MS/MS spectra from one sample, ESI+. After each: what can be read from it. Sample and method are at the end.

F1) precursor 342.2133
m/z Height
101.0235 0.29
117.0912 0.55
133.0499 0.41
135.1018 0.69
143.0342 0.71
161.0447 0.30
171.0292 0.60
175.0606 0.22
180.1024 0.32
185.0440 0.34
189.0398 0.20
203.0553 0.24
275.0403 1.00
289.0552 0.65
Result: Ion formula probably C14H32NO8+. This spectrum alone may not be enough to confirm it. Observed at 0.5 min.
Peak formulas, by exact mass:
m/z 101.0235 C4H5O3+
m/z 117.0912 C6H13O2+
m/z 133.0499 C5H9O4+
m/z 135.1018 C6H15O3+
m/z 143.0342 C6H7O4+
m/z 161.0447 C6H9O5+
m/z 171.0292 C7H7O5+
m/z 175.0606 C7H11O5+
m/z 180.1024 C10H14NO2+
m/z 185.0440 C8H9O5+

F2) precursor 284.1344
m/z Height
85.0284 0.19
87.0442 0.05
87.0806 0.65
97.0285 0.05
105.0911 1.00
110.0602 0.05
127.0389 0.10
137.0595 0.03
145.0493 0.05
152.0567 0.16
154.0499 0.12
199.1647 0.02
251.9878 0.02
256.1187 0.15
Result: Ranked ion formulas (unconfirmed): C10H22NO8+ (75% of fragment height). If C10H22NO8+: main product ions: 154.0499 C7H8NO3+, 145.0493 C6H9O4+, 127.0389 C6H7O3+, 105.0911 C5H13O2+, 97.0285 C5H5O2+, 87.0806 C5H11O+, 87.0442 C4H7O2+, 85.0284 C4H5O2+. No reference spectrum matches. Observed at 0.5 min.

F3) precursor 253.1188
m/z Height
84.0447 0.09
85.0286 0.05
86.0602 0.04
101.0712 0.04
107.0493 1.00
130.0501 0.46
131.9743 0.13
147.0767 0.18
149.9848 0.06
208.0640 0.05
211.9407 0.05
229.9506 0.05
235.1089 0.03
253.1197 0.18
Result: Tentatively NC(CCC(=O)NCc1ccccc1O)C(=O)O or a related isomer (C12H16N2O4, [M+H]+). Observed at 0.5 min.
Structure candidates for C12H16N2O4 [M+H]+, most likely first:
30% NC(CCC(=O)NCc1ccc(O)cc1)C(=O)O
7% NC(CCC(=O)NCc1ccccc1O)C(=O)O
63% not listed
Peak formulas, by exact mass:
m/z 84.0447 C4H6NO+
m/z 85.0286 C4H5O2+
m/z 107.0493 C7H7O+
m/z 130.0501 C5H8NO3+
m/z 147.0767 C5H11N2O3+
m/z 253.1197 precursor

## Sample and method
Sample origin: Cucumis melo
Mass spectrometer: Q Exactive
Material: leaf 1
Treatment: Pseudomonas 1606 and 3610 together
Title: bacterized plants
